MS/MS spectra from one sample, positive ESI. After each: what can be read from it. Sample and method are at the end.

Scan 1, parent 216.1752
92.0497 = 620 = C6H6N+ | 93.0573 = 759 | 106.0652 = 864 = C7H8N+ | 117.0573 = 664 | 118.0648 = 520 = C8H8N+ (loss of C7H14) | 130.0650 = 647 | 132.0807 = 1000 | 146.0961 = 256 | 202.1588 = 461 | 216.1745 = 473
ID: C15H22N+; most likely C15H21N as [M+H]+. No structure assigned. (p = 0.82). Eluted at 7.2 min.

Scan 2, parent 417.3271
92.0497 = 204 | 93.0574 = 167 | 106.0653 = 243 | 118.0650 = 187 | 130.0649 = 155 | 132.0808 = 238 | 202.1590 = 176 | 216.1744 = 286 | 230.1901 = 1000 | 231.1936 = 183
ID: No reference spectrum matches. Ranked ion formulas (unconfirmed): C29H41N2+ 0.44. By mass alone: 118.0650 C8H8N+, 106.0653 C7H8N+, 92.0497 C6H6N+. Eluted at 7.2 min.

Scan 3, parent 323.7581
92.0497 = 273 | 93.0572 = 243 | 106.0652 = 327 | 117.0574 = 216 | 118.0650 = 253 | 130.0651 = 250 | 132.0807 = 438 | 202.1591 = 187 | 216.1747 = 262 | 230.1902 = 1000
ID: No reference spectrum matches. No formula scored well. By mass alone: 118.0650 C8H8N+, 106.0652 C7H8N+, 92.0497 C6H6N+. Eluted at 7.3 min.

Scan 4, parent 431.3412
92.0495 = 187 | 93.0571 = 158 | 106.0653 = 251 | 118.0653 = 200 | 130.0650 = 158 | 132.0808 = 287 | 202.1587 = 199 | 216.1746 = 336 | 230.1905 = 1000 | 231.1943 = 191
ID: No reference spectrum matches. Ranked ion formulas (unconfirmed): C30H43N2+ 0.31. By mass alone: 118.0653 C8H8N+, 106.0653 C7H8N+, 92.0495 C6H6N+. Eluted at 7.2 min.

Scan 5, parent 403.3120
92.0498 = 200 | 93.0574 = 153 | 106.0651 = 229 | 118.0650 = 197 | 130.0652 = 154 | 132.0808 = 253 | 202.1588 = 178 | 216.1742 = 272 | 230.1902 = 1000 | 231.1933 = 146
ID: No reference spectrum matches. Ranked ion formulas (unconfirmed): C28H39N2+ 0.16. By mass alone: 118.0650 C8H8N+, 106.0651 C7H8N+, 92.0498 C6H6N+. Eluted at 7.2 min.

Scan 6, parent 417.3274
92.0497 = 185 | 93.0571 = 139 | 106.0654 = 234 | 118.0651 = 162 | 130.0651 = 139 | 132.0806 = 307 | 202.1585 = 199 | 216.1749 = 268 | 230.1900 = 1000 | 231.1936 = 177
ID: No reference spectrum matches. Ranked ion formulas (unconfirmed): C29H41N2+ 0.33. By mass alone: 118.0651 C8H8N+, 106.0654 C7H8N+, 92.0497 C6H6N+. Eluted at 7.2 min.

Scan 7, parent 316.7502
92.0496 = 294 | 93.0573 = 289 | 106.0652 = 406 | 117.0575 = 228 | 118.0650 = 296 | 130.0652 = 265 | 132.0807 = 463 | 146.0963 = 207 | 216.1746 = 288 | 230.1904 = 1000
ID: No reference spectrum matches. No formula scored well. By mass alone: 106.0652 C7H8N+, 92.0496 C6H6N+. Eluted at 7.3 min.

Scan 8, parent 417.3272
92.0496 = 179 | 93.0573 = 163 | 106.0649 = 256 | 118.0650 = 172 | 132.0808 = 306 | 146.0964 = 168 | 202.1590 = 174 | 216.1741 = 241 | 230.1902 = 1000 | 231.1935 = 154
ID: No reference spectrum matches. Ranked ion formulas (unconfirmed): C29H41N2+ 0.44. By mass alone: 118.0650 C8H8N+, 106.0649 C7H8N+, 92.0496 C6H6N+. Eluted at 7.4 min.

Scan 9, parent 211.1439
92.0498 = 717 = C6H6N+ | 93.0573 = 812 | 106.0651 = 957 = C7H8N+ | 117.0574 = 742 | 118.0648 = 556 = C8H8N+ (loss of C3H11NO2) | 130.0652 = 744 | 132.0807 = 1000 | 133.0873 = 266 | 190.1590 = 283 | 202.1588 = 548
ID: Best ion formula, uncertain: C11H19N2O2+. (p = 0.72). Eluted at 7.3 min.

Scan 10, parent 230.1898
92.0497 = 570 = C6H6N+ | 93.0573 = 699 | 106.0652 = 789 = C7H8N+ | 117.0574 = 596 | 118.0649 = 487 = C8H8N+ | 130.0651 = 637 | 132.0807 = 1000 | 202.1589 = 343 | 216.1745 = 450 | 230.1902 = 925
ID: C16H24N+; most likely C16H23N as [M+H]+. No structure assigned. (p = 0.78). Eluted at 7.3 min.

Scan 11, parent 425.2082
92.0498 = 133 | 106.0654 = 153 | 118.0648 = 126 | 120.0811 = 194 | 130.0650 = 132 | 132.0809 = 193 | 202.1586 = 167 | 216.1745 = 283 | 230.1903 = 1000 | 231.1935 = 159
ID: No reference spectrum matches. Ranked ion formulas (unconfirmed): C24H29N2O5+ 0.19. By mass alone: 118.0648 C8H8N+, 106.0654 C7H8N+, 92.0498 C6H6N+. Eluted at 7.5 min.

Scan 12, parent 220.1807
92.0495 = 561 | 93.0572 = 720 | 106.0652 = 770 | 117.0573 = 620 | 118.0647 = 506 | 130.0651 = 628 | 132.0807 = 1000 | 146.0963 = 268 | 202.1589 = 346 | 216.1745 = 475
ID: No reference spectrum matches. Ranked ion formulas (unconfirmed): C13H22N3+ 0.17. By mass alone: 118.0647 C8H8N+, 106.0652 C7H8N+, 92.0495 C6H6N+. Eluted at 7.5 min.

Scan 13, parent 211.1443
92.0497 = 695 = C6H6N+ | 93.0571 = 754 | 106.0652 = 1000 = C7H8N+ | 117.0574 = 631 | 118.0647 = 492 = C8H8N+ (loss of C3H11NO2) | 130.0651 = 683 | 132.0809 = 980 | 134.0959 = 269 | 146.0968 = 285 | 202.1588 = 556
ID: Best ion formula, uncertain: C11H19N2O2+. (p = 0.72). Eluted at 7.2 min.

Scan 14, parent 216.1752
92.0498 = 550 = C6H6N+ | 93.0575 = 704 | 106.0653 = 800 = C7H8N+ | 117.0574 = 659 | 118.0649 = 528 = C8H8N+ (loss of C7H14) | 130.0652 = 647 | 132.0808 = 1000 | 146.0965 = 265 | 202.1590 = 425 | 216.1749 = 443
ID: C15H22N+; most likely C15H21N as [M+H]+. No structure assigned. (p = 0.82). Eluted at 7.3 min.

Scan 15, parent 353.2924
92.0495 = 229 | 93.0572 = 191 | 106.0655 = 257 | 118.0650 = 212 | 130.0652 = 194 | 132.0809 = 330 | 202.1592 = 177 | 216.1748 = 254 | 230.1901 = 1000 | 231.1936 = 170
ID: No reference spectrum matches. Ranked ion formulas (unconfirmed): C24H37N2+ 0.13. By mass alone: 118.0650 C8H8N+, 106.0655 C7H8N+, 92.0495 C6H6N+. Eluted at 7.4 min.

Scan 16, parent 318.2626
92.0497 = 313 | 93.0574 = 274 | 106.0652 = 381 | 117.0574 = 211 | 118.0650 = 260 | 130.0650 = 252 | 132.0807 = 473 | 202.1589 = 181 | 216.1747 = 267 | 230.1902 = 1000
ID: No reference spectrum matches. Ranked ion formulas (unconfirmed): C17H36NO4+ 0.64. By mass alone: 118.0650 C8H8N+, 106.0652 C7H8N+, 92.0497 C6H6N+. Eluted at 7.4 min.

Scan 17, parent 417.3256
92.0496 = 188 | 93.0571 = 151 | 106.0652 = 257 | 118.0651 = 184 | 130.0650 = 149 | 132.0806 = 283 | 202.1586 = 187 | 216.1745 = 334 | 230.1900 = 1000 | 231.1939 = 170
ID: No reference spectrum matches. Ranked ion formulas (unconfirmed): C29H41N2+ 0.37. By mass alone: 118.0651 C8H8N+, 106.0652 C7H8N+, 92.0496 C6H6N+. Eluted at 7.2 min.

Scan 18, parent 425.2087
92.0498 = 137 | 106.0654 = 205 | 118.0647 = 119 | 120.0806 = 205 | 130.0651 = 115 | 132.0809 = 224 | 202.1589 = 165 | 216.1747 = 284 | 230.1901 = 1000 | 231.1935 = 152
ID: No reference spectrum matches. Ranked ion formulas (unconfirmed): C24H29N2O5+ 0.11. By mass alone: 118.0647 C8H8N+, 106.0654 C7H8N+, 92.0498 C6H6N+. Eluted at 7.5 min.

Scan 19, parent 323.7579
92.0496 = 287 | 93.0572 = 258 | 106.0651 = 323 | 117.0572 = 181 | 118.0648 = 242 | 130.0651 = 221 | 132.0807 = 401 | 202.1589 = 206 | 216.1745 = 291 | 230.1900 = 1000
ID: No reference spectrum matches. No formula scored well. By mass alone: 118.0648 C8H8N+, 106.0651 C7H8N+, 92.0496 C6H6N+. Eluted at 7.2 min.

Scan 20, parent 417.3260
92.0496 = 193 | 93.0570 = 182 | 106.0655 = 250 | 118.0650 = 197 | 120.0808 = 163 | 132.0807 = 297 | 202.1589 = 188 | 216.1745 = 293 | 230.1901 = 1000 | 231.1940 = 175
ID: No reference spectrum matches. Ranked ion formulas (unconfirmed): C29H41N2+ 0.52. Under C29H41N2+: assigned ions: 118.0650 C8H8N+, 106.0655 C7H8N+, 92.0496 C6H6N+. Eluted at 7.3 min.

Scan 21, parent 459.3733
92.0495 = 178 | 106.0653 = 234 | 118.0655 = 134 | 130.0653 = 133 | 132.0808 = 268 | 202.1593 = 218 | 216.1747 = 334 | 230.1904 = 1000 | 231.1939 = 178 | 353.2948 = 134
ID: The ion at 230.1904 would be the monomer if this is a proton-bound dimer. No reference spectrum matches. Ranked ion formulas (unconfirmed): C32H47N2+ 0.38. By mass alone: 118.0655 C8H8N+, 106.0653 C7H8N+, 92.0495 C6H6N+. Eluted at 7.2 min.

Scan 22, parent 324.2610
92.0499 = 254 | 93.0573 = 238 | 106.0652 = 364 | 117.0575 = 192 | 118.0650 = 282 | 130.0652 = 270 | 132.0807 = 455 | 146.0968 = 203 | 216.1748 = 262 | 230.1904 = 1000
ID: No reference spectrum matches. No formula scored well. By mass alone: 118.0650 C8H8N+, 106.0652 C7H8N+, 92.0499 C6H6N+. Eluted at 7.5 min.

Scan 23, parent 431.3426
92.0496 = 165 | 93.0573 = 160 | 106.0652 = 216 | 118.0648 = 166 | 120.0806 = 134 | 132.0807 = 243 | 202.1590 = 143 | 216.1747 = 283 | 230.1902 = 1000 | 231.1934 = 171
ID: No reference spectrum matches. Ranked ion formulas (unconfirmed): C30H43N2+ 0.35. By mass alone: 118.0648 C8H8N+, 106.0652 C7H8N+, 92.0496 C6H6N+. Eluted at 7.2 min.

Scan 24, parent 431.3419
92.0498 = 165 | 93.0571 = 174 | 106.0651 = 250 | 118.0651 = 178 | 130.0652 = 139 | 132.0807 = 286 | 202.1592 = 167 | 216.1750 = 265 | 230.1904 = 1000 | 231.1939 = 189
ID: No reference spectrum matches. Ranked ion formulas (unconfirmed): C30H43N2+ 0.37. By mass alone: 118.0651 C8H8N+, 106.0651 C7H8N+, 92.0498 C6H6N+. Eluted at 7.3 min.

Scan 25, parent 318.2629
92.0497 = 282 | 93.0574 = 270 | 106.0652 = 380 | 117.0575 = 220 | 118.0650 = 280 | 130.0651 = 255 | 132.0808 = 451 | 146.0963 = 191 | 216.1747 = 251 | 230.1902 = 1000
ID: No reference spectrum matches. Ranked ion formulas (unconfirmed): C17H36NO4+ 0.64. By mass alone: 118.0650 C8H8N+, 106.0652 C7H8N+, 92.0497 C6H6N+. Eluted at 7.4 min.

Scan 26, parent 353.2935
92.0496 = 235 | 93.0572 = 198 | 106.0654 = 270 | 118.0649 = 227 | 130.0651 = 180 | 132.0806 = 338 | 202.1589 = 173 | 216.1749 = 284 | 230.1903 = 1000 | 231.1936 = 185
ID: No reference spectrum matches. Ranked ion formulas (unconfirmed): C24H37N2+ 0.10. By mass alone: 118.0649 C8H8N+, 106.0654 C7H8N+, 92.0496 C6H6N+. Eluted at 7.4 min.

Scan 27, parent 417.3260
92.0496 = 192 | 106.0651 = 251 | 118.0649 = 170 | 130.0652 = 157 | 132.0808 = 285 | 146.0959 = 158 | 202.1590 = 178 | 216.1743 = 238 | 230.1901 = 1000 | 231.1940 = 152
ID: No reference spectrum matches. Ranked ion formulas (unconfirmed): C29H41N2+ 0.54. If right, neutral C29H40N2, [M+H]+. Under C29H41N2+: fragment formulas: 118.0649 C8H8N+, 106.0651 C7H8N+, 92.0496 C6H6N+. Eluted at 7.4 min.

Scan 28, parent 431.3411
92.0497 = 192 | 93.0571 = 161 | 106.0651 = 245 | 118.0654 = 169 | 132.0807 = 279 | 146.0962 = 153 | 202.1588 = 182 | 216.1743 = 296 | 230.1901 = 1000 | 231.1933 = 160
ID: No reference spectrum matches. Ranked ion formulas (unconfirmed): C30H43N2+ 0.32. By mass alone: 118.0654 C8H8N+, 106.0651 C7H8N+, 92.0497 C6H6N+. Eluted at 7.3 min.

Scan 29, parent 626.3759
91.0390 = 52 = C3H7O3+ | 216.1750 = 48 | 230.1912 = 80 | 266.2484 = 140 = C17H32NO+ | 284.2591 = 148 = C17H34NO2+ | 302.2696 = 376 = C17H36NO3+ | 303.2721 = 89 | 464.3221 = 47 = C23H46NO8+ | 623.0306 = 61 | 626.3740 = 1000 = precursor
ID: Likely the lipid Hex2Cer 17:0;O2 (C29H55NO13, [M+H]+). (p = 0.82). Eluted at 7.4 min.

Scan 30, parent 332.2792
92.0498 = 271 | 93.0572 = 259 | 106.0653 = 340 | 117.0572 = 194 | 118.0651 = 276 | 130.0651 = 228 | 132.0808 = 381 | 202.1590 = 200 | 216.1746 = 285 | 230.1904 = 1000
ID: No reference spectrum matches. Ranked ion formulas (unconfirmed): C18H38NO4+ 0.54. By mass alone: 118.0651 C8H8N+, 106.0653 C7H8N+, 92.0498 C6H6N+. Eluted at 7.2 min.

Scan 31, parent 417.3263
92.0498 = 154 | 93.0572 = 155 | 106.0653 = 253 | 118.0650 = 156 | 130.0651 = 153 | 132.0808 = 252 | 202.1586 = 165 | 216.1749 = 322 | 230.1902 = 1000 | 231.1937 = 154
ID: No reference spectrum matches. Ranked ion formulas (unconfirmed): C29H41N2+ 0.52. Under C29H41N2+: fragment formulas: 118.0650 C8H8N+, 106.0653 C7H8N+, 92.0498 C6H6N+. Eluted at 7.3 min.

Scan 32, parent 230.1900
92.0498 = 566 = C6H6N+ | 93.0573 = 691 | 106.0653 = 794 = C7H8N+ | 117.0574 = 643 | 118.0649 = 504 = C8H8N+ | 130.0652 = 620 | 132.0807 = 1000 | 202.1589 = 306 | 216.1747 = 419 | 230.1902 = 995
ID: C16H24N+; most likely C16H23N as [M+H]+. No structure assigned. (p = 0.78). Eluted at 7.5 min.

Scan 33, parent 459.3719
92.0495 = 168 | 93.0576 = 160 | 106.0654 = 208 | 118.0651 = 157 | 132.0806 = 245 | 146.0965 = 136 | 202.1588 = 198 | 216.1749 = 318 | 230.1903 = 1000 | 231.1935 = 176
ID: The ion at 230.1903 would be the monomer if this is a proton-bound dimer. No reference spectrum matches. Ranked ion formulas (unconfirmed): C32H47N2+ 0.29. By mass alone: 118.0651 C8H8N+, 106.0654 C7H8N+, 92.0495 C6H6N+. Eluted at 7.2 min.

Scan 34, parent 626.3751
85.0286 = 38 = C4H5O2+ | 230.1900 = 52 | 266.2471 = 106 = C17H32NO+ | 284.2584 = 113 = C17H34NO2+ | 302.2691 = 334 = C17H36NO3+ | 303.2723 = 52 | 344.2807 = 38 = C19H38NO4+ | 464.3222 = 40 = C23H46NO8+ | 623.0328 = 31 | 626.3746 = 1000 = precursor
ID: Likely the lipid Hex2Cer 17:0;O2 (C29H55NO13, [M+H]+). (p = 0.82). Eluted at 7.4 min.

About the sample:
Source: Xestospongia (sponge)
Extract: dichloromethane-methanol (1:1)
Material: frozen sponge tissue
Setting: Solomon Islands
Method: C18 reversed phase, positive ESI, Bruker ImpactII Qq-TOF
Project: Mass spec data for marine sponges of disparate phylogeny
Keywords: Marine sponge, Natural products
